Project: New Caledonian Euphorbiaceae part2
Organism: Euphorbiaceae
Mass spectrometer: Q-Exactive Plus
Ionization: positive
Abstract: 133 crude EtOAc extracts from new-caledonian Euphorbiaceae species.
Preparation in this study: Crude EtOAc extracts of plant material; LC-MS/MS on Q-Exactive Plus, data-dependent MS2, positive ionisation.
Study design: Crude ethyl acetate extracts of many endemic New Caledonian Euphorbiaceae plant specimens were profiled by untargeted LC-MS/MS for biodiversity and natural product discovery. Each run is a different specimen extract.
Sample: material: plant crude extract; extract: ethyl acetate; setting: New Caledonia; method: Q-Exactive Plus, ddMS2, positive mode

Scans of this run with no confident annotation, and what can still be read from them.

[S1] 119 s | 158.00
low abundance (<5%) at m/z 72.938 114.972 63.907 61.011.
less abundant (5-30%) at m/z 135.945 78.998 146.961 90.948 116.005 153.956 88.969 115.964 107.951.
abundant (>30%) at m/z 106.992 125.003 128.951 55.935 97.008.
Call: Likely inorganic or metal-containing ion. (p = 0.80)

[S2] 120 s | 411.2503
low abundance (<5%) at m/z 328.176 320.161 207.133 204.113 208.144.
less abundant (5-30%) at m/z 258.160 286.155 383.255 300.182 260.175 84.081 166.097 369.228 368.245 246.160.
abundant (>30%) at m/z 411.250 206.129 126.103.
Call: Possibly a dimer of the ion at 206.129. By mass alone: 166.097 C8H12N3O+, 126.103 C6H12N3+, 84.081 C5H10N+. Often a marker: 84.081 (lysine or pipecolate immonium); isomers are possible.

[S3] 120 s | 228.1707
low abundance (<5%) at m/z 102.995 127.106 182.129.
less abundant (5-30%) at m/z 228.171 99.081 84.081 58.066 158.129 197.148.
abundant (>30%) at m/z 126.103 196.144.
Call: By mass alone: 158.129 C7H16N3O+, 126.103 C6H12N3+, 99.081 C6H11O+, 84.081 C5H10N+.

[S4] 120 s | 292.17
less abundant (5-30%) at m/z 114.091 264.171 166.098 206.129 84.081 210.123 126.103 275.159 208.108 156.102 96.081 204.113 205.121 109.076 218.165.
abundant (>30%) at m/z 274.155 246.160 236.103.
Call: By mass alone: 156.102 C8H14NO2+, 126.103 C6H12N3+, 114.091 C6H12NO+, 96.081 C6H10N+, 84.081 C5H10N+.

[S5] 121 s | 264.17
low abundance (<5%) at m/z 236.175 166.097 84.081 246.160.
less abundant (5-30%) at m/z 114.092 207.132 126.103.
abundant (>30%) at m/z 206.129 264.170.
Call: By mass alone: 126.103 C6H12N3+, 114.092 C6H12NO+.

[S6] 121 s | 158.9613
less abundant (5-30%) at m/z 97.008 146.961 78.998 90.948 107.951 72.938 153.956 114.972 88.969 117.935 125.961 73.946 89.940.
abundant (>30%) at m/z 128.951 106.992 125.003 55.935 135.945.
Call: Likely inorganic or metal-containing ion. (p = 0.80)

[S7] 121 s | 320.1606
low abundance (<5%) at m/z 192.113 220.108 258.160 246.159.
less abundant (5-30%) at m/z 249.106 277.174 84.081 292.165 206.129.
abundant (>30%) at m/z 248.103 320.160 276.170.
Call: By mass alone: 84.081 C5H10N+.

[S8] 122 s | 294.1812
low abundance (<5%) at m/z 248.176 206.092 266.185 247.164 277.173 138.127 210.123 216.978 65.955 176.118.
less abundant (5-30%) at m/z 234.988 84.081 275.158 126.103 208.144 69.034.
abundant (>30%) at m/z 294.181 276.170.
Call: By mass alone: 126.103 C6H12N3+, 84.081 C5H10N+, 69.034 C4H5O+. Often a marker: 84.081 (lysine or pipecolate immonium); isomers are possible.

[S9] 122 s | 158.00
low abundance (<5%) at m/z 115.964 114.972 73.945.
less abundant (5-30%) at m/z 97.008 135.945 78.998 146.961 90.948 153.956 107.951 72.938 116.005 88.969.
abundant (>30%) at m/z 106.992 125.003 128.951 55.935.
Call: Likely inorganic or metal-containing ion. (p = 0.80)

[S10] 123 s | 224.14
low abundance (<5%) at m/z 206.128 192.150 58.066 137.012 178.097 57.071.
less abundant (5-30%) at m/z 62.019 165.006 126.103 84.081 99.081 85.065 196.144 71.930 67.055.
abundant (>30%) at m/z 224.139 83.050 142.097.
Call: By mass alone: 142.097 C6H12N3O+, 126.103 C6H12N3+, 99.081 C6H11O+, 85.065 C5H9O+, 84.081 C5H10N+, 83.050 C5H7O+, 67.055 C5H7+, 58.066 C3H8N+. Often a marker: 84.081 (lysine or pipecolate immonium); isomers are possible.

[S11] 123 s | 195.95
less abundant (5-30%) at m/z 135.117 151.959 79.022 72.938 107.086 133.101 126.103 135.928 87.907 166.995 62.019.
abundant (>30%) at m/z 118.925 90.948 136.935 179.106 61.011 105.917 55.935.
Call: Likely inorganic or metal-containing ion. (p = 0.80)

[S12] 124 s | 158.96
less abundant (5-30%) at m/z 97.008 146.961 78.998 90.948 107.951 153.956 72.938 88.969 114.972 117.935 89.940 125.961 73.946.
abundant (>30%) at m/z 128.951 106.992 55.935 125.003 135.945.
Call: Likely inorganic or metal-containing ion. (p = 0.80)

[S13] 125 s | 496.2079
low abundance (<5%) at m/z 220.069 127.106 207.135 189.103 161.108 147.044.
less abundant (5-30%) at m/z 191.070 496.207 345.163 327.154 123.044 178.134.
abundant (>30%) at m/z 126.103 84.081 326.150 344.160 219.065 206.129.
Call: By mass alone: 126.103 C6H12N3+, 123.044 C7H7O2+, 84.081 C5H10N+. Often a marker: 84.081 (lysine or pipecolate immonium); isomers are possible.

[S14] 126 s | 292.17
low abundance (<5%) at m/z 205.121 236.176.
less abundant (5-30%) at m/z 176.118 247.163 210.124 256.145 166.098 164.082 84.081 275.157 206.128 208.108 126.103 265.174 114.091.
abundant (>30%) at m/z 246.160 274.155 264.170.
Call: By mass alone: 126.103 C6H12N3+, 114.091 C6H12NO+, 84.081 C5H10N+.

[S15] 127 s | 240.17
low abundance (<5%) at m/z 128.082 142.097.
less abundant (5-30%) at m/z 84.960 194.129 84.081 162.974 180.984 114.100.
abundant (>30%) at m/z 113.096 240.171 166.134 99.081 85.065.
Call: By mass alone: 166.134 C9H16N3+, 113.096 C7H13O+, 99.081 C6H11O+, 85.065 C5H9O+, 84.081 C5H10N+.
